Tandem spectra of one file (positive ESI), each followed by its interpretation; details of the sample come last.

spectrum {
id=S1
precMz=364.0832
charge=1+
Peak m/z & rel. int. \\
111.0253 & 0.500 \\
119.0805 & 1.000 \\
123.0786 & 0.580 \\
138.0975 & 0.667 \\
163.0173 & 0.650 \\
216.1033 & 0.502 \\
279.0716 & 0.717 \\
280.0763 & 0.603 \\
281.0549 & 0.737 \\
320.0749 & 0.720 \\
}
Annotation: Small ions: 119.0805 C4H11N2O2+. Elutes at 589 s.

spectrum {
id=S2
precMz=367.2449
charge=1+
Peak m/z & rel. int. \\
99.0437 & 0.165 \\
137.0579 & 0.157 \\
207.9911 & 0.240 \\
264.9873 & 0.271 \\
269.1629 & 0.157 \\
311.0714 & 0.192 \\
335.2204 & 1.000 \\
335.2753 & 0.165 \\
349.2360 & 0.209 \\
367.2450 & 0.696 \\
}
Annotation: Unassigned. Elutes at 589 s.

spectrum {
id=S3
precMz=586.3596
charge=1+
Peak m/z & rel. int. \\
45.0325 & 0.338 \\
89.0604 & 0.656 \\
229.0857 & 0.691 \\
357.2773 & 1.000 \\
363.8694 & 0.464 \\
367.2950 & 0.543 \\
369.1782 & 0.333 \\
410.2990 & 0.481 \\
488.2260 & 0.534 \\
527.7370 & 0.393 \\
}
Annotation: Best ion formula, uncertain: C30H52NO10+. Elutes at 590 s.

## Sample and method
Organism: Homo sapiens
MS platform: 6545 Q-TOF LC/MS
Study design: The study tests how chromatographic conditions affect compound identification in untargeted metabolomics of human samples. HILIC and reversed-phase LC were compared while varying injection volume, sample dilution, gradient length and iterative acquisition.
Method: reversed-phase LC
Dose: 5 uL injection
Data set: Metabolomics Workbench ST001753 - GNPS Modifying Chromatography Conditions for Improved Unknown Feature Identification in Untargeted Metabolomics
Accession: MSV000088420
